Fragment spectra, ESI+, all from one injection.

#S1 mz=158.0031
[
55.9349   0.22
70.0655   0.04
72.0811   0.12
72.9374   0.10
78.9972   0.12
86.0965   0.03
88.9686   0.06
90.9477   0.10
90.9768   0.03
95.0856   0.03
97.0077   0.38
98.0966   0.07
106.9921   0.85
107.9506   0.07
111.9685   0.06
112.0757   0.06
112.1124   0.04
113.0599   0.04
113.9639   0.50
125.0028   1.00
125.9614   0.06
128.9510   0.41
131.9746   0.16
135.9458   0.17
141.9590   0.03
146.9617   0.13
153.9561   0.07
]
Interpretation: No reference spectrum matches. No confident formula. tR 163 s.

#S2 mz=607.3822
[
70.0655   0.63 <C4H8N+>
72.0811   0.14 <C4H10N+>
86.0966   0.22 <C5H12N+>
87.0441   0.09 <C4H7O2+>
89.0598   1.00
90.0186   0.04 <C2H4NO3+>
110.1316   0.03
110.9919   0.03
111.1060   0.03
116.0707   0.06 <C5H10NO2+>
120.0813   0.05 <C8H10N+>
130.9366   0.04
131.0706   0.07 <C6H11O3+>
133.0863   0.72
134.0896   0.05
169.1337   0.39 <C9H17N2O+>
177.1127   0.16
197.1291   0.61 <C10H17N2O2+>
198.1323   0.08
211.0533   0.04
213.1237   0.92 <C10H17N2O3+>
214.1271   0.10
229.1187   0.05 <C10H17N2O4+>
250.8418   0.04
296.1970   0.38 <C15H26N3O3+>
312.1913   0.06
354.3097   0.04
367.2694   0.08 <C18H39O7+>
368.6899   0.04
395.2660   0.11 <C20H35N4O4+>
]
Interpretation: Likely formula C30H50N6O7 ([M+H]+, ion C30H51N6O7+). A better scan would help confirm this. tR 165 s.
Chance of each structure for C30H50N6O7 [M+H]+: CC(C)C(NC(=O)C1CCCN1)C(=O)NC(C(=O)NC(C(=O)N1CCCC1C(=O)N1CCCC1C(=O)O)C(C)C)C(C)C 43%; something else 57%

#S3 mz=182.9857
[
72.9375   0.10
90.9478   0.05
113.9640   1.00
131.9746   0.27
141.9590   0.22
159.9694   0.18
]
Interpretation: Reads as inorganic or metal-containing ion. tR 167 s.

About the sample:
Sample origin: Homo sapiens
MS platform: Q Exactive
Preparation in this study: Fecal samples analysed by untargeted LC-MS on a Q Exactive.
Clinical group: inflammatory bowel disease
Material: feces
Project: IBD Stool Samples Metabolomics
Keywords: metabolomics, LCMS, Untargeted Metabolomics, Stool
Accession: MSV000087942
